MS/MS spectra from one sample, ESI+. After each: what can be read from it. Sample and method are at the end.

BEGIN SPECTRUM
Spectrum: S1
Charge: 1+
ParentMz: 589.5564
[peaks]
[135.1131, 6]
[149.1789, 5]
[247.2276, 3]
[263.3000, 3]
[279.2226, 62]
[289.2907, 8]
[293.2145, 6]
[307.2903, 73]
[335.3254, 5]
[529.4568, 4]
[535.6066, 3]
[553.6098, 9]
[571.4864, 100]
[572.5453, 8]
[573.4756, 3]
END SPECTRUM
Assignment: The ion is C39H73O3+. This scan alone may not settle the call. Some main peaks are unassigned, so the spectrum may be mixed. Eluted at 1400 s.

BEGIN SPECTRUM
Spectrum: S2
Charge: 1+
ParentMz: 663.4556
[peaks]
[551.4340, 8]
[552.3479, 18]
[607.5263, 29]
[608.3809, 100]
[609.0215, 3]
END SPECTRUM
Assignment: The ion is C42H64O4P+. This scan alone may not settle the call. Some main peaks are unassigned, so the spectrum may be mixed. Eluted at 1394 s.

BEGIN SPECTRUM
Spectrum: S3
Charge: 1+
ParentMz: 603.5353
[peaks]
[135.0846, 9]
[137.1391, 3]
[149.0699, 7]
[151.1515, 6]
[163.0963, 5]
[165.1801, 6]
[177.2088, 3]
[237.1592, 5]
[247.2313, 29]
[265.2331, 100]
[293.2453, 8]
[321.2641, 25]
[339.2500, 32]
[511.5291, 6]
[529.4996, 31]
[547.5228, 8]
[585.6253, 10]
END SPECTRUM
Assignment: Best ion formula, uncertain: C39H71O4+. Some main peaks are unassigned, so the spectrum may be mixed. Eluted at 1412 s.

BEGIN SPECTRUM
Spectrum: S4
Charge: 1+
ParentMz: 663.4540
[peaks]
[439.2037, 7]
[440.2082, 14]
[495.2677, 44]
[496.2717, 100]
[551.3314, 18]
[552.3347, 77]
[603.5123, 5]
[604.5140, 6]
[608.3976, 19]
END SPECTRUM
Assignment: Likely Tris(2,4-di-tert-butylphenyl)phosphate, CC(C)(C)c1ccc(OP(=O)(Oc2ccc(C(C)(C)C)cc2C(C)(C)C)Oc2ccc(C(C)(C)C)cc2C(C)(C)C)c(C(C)(C)C)c1 (C42H63O4P, [M+H]+). Eluted at 1385 s.

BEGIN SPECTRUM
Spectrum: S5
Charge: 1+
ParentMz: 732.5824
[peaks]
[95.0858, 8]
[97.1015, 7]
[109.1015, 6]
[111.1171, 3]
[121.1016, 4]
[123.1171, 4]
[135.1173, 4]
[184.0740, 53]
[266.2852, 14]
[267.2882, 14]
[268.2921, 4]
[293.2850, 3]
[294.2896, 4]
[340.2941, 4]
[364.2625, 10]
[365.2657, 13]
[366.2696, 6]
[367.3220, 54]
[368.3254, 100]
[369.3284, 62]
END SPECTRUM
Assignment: Best ion formula, uncertain: C41H81NO7P+. Likely class: Glycerophospholipids. The selected precursor is its M+2 isotope peak. Eluted at 1389 s.

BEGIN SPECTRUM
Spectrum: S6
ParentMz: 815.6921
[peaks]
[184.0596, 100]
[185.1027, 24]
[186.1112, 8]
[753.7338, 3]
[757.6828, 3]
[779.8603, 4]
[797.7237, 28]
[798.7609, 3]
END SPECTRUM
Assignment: Best ion formula, uncertain: C47H94N2O6P+. The selected precursor is its M+2 isotope peak. Eluted at 1414 s.

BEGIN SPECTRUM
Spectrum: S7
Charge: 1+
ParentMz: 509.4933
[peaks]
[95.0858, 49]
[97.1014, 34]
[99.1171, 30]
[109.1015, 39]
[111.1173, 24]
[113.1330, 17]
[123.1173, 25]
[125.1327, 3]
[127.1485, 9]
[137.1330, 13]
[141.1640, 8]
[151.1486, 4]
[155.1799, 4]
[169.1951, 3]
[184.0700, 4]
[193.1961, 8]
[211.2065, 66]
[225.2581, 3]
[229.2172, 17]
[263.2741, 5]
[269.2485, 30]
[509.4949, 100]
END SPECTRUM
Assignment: Best ion formula, uncertain: C33H65O3+. Eluted at 1403 s.
Peak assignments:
- 95.0858: C7H11+
- 97.1014: C7H13+
- 99.1171: C7H15+
- 109.1015: C8H13+
- 111.1173: C8H15+
- 113.1330: C8H17+
- 123.1173: C9H15+
- 125.1327: C9H17+
- 127.1485: C9H19+
- 137.1330: C10H17+
- 141.1640: C10H21+
- 151.1486: C11H19+
- 155.1799: C11H23+
- 169.1951: C12H25+
- 193.1961: C14H25+
- 211.2065: C14H27O+
- 225.2581: C16H33+
- 229.2172: C14H29O2+
- 263.2741: C19H35+
- 269.2485: C17H33O2+
- 509.4949: precursor

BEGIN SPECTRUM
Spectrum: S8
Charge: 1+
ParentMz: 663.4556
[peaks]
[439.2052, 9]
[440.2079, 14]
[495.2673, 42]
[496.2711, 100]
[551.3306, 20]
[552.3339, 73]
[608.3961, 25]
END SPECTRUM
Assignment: Likely Tris(2,4-di-tert-butylphenyl)phosphate, CC(C)(C)c1ccc(OP(=O)(Oc2ccc(C(C)(C)C)cc2C(C)(C)C)Oc2ccc(C(C)(C)C)cc2C(C)(C)C)c(C(C)(C)C)c1 (C42H63O4P, [M+H]+). Eluted at 1394 s.

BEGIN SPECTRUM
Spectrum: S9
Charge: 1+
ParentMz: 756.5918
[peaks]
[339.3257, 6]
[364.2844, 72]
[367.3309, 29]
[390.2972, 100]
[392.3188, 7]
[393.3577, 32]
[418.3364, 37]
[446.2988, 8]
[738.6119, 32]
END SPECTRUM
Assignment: Best ion formula, uncertain: C43H83NO7P+. This scan alone may not settle the call. Eluted at 1399 s.

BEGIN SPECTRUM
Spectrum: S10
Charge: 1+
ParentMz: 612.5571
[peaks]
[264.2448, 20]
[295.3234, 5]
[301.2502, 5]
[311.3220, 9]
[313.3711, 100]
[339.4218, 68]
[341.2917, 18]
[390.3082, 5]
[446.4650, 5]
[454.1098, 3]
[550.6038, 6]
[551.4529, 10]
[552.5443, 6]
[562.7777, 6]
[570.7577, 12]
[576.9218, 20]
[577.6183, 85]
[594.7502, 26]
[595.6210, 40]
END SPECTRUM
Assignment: Best ion formula, uncertain: C37H74NO5+. Some main peaks are unassigned, so the spectrum may be mixed. Eluted at 1415 s.

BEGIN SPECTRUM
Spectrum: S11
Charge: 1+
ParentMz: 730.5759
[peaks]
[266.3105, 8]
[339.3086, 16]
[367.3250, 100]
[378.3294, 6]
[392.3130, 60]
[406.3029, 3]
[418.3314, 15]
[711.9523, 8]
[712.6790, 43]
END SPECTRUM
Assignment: Best ion formula, uncertain: C41H81NO7P+. Eluted at 1386 s.

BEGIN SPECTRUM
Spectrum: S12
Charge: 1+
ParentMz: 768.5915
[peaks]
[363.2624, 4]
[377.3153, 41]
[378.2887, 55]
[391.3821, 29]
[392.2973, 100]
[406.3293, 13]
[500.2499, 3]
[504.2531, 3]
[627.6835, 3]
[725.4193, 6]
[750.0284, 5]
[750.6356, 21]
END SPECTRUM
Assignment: Tentatively the lipid PC 36:2 (C44H84NO8P, [M+H-H2O]+). Eluted at 1396 s.

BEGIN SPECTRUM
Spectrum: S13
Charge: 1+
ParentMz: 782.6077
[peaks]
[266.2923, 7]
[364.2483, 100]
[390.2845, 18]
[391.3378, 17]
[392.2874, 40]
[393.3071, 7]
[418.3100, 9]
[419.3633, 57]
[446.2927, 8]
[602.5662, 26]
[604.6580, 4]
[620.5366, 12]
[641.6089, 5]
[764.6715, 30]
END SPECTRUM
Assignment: Best ion formula, uncertain: C45H85NO7P+. Likely class: Glycerophospholipids. Eluted at 1414 s.
Peak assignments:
- 364.2483: C21H34NO4+
- 391.3378: C29H43+

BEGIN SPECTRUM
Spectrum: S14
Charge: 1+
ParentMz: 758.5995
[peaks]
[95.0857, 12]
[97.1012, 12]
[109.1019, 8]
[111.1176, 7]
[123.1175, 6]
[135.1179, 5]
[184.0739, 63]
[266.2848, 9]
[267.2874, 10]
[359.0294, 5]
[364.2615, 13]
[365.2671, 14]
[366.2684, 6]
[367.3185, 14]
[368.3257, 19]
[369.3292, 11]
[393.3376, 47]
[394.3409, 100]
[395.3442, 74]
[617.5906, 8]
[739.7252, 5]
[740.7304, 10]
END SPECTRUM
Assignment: By mass alone: 135.1179 C10H15+, 123.1175 C9H15+, 111.1176 C8H15+, 109.1019 C8H13+, 97.1012 C7H13+, 95.0857 C7H11+. No formula scored well. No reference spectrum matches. Eluted at 1402 s.

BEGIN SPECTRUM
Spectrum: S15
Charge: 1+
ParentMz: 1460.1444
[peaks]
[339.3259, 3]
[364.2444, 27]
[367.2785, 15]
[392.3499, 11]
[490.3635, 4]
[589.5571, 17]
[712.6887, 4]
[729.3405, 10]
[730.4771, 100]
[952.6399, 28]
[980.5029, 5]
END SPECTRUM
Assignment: Best ion formula, uncertain: C82H161N2O14P2+. This ion alone may not settle the call. Some main peaks are unassigned, so the spectrum may be mixed. Eluted at 1391 s.

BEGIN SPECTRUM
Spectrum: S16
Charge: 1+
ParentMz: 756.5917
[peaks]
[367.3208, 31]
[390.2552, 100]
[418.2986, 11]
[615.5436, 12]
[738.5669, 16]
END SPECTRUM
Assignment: Tentatively the lipid PA O-40:4 (C43H79O7P, [M+NH4]+). This scan alone may not settle the call. Eluted at 1390 s.
Peak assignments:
- 367.3208: C23H43O3+

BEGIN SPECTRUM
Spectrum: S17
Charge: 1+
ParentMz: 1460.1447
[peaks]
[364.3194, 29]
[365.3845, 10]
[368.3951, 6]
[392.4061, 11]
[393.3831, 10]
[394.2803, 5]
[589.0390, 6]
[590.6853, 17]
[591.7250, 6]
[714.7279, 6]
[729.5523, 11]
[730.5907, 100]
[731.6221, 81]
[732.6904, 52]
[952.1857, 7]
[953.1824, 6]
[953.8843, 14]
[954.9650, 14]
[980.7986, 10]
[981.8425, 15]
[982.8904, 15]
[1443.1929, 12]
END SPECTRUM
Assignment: The ion is C82H161N2O14P2+. This ion alone may not settle the call. Some main peaks are unassigned, so the spectrum may be mixed. Eluted at 1393 s.

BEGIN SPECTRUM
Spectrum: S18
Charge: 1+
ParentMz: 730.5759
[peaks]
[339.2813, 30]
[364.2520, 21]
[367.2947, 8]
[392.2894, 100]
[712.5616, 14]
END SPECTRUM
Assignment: The ion is C41H81NO7P+. Eluted at 1396 s.

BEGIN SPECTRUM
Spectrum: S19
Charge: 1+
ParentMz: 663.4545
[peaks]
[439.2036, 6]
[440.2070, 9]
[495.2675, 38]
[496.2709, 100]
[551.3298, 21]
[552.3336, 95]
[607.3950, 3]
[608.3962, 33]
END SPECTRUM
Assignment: Likely Tris(2,4-di-tert-butylphenyl)phosphate, CC(C)(C)c1ccc(OP(=O)(Oc2ccc(C(C)(C)C)cc2C(C)(C)C)Oc2ccc(C(C)(C)C)cc2C(C)(C)C)c(C(C)(C)C)c1 (C42H63O4P, [M+H]+). Eluted at 1414 s.

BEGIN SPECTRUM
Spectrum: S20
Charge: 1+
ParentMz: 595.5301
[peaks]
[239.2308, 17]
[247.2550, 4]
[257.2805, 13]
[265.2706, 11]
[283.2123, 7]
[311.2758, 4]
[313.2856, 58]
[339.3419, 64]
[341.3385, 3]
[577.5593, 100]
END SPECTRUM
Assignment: Best ion formula, uncertain: C37H71O5+. This ion alone may not settle the call. Some main peaks are unassigned, so the spectrum may be mixed. Eluted at 1413 s.

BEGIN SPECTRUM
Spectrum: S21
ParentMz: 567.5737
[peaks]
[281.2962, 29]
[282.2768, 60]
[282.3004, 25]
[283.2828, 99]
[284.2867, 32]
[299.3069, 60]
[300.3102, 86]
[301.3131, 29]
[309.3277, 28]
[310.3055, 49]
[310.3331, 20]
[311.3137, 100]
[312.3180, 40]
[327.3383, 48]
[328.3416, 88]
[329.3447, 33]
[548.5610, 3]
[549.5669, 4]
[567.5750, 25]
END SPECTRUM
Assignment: The ion is C36H73N2O2+. The selected precursor is its M+2 isotope peak. Eluted at 1387 s.

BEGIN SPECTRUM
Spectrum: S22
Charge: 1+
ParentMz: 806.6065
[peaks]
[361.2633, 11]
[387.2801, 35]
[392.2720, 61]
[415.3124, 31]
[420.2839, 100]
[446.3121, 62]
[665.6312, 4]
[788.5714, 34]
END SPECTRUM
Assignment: Best ion formula, uncertain: C47H85NO7P+. This scan alone may not settle the call. Eluted at 1398 s.
Peak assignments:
- 361.2633: C22H35NO3+•
- 387.2801: C24H37NO3+•
- 788.5714: C47H81O7P+•

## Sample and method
Source: Homo sapiens
Instrument: LTQ Orbitrap Velos
Study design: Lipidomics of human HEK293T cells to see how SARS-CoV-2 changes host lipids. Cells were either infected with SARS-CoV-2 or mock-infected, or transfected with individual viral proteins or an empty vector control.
Time: 24 h
Treatment: mock infection
Material: cells
Strain: HEK293T-ACE2
Data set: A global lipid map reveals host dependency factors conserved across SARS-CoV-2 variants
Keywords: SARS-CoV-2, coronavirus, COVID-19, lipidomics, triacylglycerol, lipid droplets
